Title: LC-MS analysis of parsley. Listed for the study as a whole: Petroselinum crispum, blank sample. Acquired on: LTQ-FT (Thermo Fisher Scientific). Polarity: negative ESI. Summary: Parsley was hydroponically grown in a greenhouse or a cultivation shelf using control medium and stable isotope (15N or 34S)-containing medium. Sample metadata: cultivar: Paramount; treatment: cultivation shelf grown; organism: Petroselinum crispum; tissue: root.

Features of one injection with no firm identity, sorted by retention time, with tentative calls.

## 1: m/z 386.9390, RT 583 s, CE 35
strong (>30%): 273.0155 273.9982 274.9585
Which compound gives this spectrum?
Likely inorganic or metal-containing ion. A better scan would help confirm this.

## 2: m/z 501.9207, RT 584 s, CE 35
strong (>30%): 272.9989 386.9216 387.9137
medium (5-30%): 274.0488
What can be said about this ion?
Likely inorganic or metal-containing ion.

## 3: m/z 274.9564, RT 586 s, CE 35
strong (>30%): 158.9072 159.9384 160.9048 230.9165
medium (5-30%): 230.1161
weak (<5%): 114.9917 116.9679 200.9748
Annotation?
Likely inorganic or metal-containing ion.

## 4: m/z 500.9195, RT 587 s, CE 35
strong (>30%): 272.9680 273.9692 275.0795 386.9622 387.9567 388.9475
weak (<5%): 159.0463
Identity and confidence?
Likely inorganic or metal-containing ion. A better scan would help confirm this.

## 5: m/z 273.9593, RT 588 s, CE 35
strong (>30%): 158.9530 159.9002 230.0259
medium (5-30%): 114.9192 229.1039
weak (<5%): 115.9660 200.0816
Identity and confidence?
Likely inorganic or metal-containing ion.

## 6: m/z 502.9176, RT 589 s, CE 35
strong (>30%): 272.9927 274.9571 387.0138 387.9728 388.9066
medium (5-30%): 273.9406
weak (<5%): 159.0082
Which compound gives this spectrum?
Likely inorganic or metal-containing ion.

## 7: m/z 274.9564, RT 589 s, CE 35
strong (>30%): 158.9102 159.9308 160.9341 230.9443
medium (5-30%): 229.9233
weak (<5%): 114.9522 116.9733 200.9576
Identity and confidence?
Likely inorganic or metal-containing ion.

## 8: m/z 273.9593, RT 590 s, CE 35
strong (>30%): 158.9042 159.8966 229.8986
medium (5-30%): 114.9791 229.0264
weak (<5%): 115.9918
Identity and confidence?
Likely inorganic or metal-containing ion.

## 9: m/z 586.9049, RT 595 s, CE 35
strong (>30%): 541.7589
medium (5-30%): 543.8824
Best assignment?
Likely inorganic or metal-containing ion.

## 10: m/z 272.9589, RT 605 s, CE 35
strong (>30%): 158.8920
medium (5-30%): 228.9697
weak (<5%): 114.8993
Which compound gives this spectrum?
Likely inorganic or metal-containing ion.

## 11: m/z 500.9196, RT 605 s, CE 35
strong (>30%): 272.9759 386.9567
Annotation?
Likely inorganic or metal-containing ion. A better scan would help confirm this.

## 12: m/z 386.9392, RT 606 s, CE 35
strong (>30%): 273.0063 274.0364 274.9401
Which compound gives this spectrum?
Likely inorganic or metal-containing ion. A better scan would help confirm this.

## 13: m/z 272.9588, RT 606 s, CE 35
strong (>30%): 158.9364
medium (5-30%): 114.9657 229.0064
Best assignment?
Likely inorganic or metal-containing ion.

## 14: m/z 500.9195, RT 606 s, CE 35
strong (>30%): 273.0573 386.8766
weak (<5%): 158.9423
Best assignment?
Likely inorganic or metal-containing ion. A better scan would help confirm this.

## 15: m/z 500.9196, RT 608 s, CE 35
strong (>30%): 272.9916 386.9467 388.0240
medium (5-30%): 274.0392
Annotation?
Likely inorganic or metal-containing ion. A better scan would help confirm this.

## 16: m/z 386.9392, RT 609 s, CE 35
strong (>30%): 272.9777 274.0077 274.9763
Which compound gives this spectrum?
Likely inorganic or metal-containing ion. A better scan would help confirm this.

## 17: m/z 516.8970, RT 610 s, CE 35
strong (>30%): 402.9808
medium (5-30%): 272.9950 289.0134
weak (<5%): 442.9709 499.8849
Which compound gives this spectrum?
Likely inorganic or metal-containing ion. A better scan would help confirm this.

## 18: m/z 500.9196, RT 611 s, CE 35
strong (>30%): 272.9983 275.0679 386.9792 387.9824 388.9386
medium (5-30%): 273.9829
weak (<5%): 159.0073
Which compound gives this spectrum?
Likely inorganic or metal-containing ion.

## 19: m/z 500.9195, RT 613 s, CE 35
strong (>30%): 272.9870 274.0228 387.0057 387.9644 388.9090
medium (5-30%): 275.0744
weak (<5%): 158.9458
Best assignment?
Likely inorganic or metal-containing ion. A better scan would help confirm this.

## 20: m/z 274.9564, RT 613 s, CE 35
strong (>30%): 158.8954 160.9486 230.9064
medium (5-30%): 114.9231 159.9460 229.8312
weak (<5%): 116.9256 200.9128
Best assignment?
Likely inorganic or metal-containing ion.

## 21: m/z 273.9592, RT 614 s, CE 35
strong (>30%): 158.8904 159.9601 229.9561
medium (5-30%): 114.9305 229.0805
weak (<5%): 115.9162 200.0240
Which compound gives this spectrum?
Likely inorganic or metal-containing ion.

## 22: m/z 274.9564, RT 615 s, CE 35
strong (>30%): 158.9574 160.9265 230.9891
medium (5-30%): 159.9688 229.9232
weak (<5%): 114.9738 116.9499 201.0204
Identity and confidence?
Likely inorganic or metal-containing ion.

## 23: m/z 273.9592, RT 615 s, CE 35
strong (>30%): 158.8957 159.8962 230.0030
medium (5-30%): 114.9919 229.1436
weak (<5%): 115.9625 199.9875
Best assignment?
Likely inorganic or metal-containing ion. A better scan would help confirm this.

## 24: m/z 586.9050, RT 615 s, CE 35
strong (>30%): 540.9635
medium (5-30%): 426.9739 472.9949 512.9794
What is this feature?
Likely inorganic or metal-containing ion.

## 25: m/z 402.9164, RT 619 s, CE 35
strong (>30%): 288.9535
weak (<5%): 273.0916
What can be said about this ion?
Likely inorganic or metal-containing ion.
